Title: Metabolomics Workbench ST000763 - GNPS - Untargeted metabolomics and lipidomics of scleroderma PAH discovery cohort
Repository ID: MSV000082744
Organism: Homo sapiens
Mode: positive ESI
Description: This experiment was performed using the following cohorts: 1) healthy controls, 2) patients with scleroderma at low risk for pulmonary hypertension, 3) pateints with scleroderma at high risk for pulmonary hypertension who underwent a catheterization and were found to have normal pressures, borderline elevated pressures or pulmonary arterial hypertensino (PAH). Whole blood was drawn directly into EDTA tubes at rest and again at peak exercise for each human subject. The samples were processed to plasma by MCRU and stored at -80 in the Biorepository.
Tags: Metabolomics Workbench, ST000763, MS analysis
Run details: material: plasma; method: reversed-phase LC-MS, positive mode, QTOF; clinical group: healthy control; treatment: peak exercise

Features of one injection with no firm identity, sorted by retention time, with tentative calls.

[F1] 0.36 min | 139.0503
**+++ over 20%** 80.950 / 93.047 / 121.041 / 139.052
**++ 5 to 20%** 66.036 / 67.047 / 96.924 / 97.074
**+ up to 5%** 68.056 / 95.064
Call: Likely formula C6H6N2O2 ([M+H]+, ion C6H7N2O2+).

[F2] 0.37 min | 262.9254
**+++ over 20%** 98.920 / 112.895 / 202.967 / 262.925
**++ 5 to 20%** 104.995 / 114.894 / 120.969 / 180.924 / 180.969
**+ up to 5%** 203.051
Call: Reads as inorganic or metal-containing ion. Estimated probability 0.80.

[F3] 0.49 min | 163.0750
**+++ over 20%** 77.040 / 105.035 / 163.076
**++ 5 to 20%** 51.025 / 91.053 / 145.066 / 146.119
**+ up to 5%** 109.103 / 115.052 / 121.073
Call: Composition C10H11O2+; not identified further. May be an in-source fragment.

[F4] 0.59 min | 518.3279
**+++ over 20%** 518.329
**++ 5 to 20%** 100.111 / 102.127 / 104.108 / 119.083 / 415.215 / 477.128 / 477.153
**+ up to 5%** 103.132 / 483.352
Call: By mass alone: 102.127 C6H16N+.

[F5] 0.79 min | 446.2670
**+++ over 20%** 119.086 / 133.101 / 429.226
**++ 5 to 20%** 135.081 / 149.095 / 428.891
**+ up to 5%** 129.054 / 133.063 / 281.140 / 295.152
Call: By mass alone: 135.081 C9H11O+, 133.101 C10H13+, 119.086 C9H11+.

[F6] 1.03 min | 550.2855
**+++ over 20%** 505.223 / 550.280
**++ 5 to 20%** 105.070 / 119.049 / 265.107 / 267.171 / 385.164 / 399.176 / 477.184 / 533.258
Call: Losses from the precursor: NH3 to 533.258. By mass alone: 105.070 C8H9+.

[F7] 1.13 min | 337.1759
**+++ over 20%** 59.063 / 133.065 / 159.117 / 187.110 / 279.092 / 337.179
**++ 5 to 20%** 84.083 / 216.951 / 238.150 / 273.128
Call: By mass alone: 159.117 C12H15+.

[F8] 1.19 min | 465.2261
**+++ over 20%** 405.167 [C23H26NaO5+ (loss of C3H8O)] / 465.225 [C26H34NaO6+ precursor]
**++ 5 to 20%** 133.064 [C9H9O+] / 448.173
**+ up to 5%** 233.115 [C12H18NaO3+] / 240.089 / 411.321 / 429.337 / 447.352 / 448.347
Call: Tentative composition C26H34NaO6+. This scan alone may not settle the call. Estimated probability 0.66.

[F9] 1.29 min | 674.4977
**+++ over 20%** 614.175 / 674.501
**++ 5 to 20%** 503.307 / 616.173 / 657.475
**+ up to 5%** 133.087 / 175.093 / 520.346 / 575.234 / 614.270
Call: By mass alone: 133.087 C6H13O3+. Commonly read as 133.087 (polyethylene glycol unit), though other structures fit.

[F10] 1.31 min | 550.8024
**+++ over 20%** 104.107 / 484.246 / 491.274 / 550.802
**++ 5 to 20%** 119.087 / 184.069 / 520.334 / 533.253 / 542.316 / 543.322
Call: By mass alone: 104.107 C5H14NO+. Commonly read as 104.107 (choline), though other structures fit.

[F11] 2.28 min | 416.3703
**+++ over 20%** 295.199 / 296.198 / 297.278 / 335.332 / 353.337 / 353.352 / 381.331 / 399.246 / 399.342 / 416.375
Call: Tentative composition C24H50NO4+. This scan alone may not settle the call.

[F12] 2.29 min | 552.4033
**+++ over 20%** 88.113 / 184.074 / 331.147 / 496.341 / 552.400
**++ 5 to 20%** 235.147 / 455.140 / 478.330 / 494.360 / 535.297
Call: Formula candidates: C35H54NO4+ (score 0.45, explains 51%). Losses from the precursor: C4H8 to 496.341. By mass alone: 88.113 C5H14N+.

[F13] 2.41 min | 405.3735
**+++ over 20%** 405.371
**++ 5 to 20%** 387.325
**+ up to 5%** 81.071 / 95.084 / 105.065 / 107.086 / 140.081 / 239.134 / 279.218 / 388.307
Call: By mass alone: 140.081 C6H10N3O+, 107.086 C8H11+, 105.065 C3H9N2O2+.

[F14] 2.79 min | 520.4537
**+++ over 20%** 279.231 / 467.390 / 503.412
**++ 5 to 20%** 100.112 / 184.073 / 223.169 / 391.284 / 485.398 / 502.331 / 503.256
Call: Formula candidates: C36H58NO+ (score 0.14, explains 33%). By mass alone: 100.112 C6H14N+.

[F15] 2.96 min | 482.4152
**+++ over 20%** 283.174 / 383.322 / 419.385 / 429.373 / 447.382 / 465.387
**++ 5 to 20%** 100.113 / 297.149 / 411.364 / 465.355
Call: Losses from the precursor: NH3 to 465.387. By mass alone: 100.113 C6H14N+.

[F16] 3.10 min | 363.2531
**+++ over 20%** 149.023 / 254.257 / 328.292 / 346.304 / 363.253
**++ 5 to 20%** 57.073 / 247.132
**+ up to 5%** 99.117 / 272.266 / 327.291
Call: Tentative composition C22H35O4+. Some main peaks are unassigned, so the spectrum may be mixed.

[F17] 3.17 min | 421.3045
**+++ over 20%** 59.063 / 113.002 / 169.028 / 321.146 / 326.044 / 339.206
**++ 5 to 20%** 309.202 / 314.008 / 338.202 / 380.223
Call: Tentative composition C27H42NaO2+. This ion alone may not settle the call.

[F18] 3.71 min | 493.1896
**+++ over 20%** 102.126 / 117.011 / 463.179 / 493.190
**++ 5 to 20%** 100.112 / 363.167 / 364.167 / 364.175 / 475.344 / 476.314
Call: Losses from the precursor: CH2O to 463.179. By mass alone: 100.112 C6H14N+.

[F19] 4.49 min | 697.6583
**+++ over 20%** 360.323 [C22H43NNaO+]
**++ 5 to 20%** 697.655 [C44H86N2NaO2+ precursor]
**+ up to 5%** 637.424 / 638.439
Call: Tentative composition C44H86N2NaO2+. Estimated probability 0.74.

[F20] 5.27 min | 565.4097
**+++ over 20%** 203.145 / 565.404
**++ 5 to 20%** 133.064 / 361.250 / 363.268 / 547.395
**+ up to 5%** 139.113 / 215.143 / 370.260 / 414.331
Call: Unknown.

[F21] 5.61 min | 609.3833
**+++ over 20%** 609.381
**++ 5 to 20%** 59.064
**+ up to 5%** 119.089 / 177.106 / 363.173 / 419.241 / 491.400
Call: Tentative composition C36H54N2O4P+. This ion alone may not settle the call.

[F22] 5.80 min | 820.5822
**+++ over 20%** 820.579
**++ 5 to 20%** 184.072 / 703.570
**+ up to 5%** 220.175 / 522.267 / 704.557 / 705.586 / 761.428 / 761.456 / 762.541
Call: Tentative composition C47H83NO8P+.

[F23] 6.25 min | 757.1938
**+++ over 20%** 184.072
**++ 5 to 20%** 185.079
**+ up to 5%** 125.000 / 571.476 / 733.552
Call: Formula candidates: C34H38NaO18+ (score 0.22, explains 85%).

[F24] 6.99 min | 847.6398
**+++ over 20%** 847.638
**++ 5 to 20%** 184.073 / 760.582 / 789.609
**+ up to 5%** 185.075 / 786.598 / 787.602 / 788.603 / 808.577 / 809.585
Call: Tentative composition C50H89NO7P+. What was isolated is the M+1 isotope of that ion.

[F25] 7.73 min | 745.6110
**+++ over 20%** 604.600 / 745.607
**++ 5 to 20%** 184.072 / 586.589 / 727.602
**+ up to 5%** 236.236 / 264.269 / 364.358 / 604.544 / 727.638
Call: Formula candidates: C45H81N2O6+ (score 0.14, explains 92%). Losses from the precursor: H2O to 727.602.

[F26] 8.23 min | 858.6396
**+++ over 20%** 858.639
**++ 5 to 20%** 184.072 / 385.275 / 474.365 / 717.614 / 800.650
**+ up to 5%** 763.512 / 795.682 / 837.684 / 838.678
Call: Tentative composition C51H89NO7P+. This scan alone may not settle the call.

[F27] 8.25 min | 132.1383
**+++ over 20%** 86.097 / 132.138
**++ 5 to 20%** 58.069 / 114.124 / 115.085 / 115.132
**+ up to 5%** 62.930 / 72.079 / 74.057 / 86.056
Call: Tentative composition C7H18NO+. This spectrum alone may not be enough to confirm it.

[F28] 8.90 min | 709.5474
**+++ over 20%** 709.553 [C47H74NaO3+ precursor]
**+ up to 5%** 59.063 / 323.199 / 341.208 [C20H30NaO3+] / 550.490 / 632.636 / 646.649
Call: Tentatively the lipid CE 20:5;O (C47H74O3, [M+Na]+). This ion alone may not settle the call. Estimated probability 0.66.

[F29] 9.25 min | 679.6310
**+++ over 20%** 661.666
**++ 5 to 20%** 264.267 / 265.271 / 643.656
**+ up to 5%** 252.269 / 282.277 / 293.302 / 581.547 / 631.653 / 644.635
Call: Reads as inorganic or metal-containing ion. Estimated probability 0.80.

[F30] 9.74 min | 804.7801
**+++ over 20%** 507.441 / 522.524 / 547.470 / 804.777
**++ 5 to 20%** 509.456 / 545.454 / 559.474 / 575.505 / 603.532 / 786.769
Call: Tentative composition C52H102NO4+.

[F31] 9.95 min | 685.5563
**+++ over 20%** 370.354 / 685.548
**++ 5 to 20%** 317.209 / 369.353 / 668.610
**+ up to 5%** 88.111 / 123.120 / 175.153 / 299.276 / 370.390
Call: Tentative composition C45H74NaO3+.

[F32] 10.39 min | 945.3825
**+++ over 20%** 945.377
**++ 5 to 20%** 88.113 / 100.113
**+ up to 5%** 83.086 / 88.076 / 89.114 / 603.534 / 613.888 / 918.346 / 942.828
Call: By mass alone: 88.113 C5H14N+, 88.076 C4H10NO+, 83.086 C6H11+.

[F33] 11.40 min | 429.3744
**+++ over 20%** 165.090 [C10H13O2+] / 429.372 [C29H49O2+ precursor]
**+ up to 5%** 88.115 / 102.130 / 163.110 / 177.092 [C11H13O2+] / 191.106 [C12H15O2+] / 219.137 [C14H19O2+] / 383.334 / 401.333
Call: Composition C29H49O2+; not identified further. This scan alone may not settle the call. Estimated probability 0.91.

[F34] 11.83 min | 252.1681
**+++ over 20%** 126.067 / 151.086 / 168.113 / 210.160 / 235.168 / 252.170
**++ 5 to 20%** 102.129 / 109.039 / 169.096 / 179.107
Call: Unassigned.
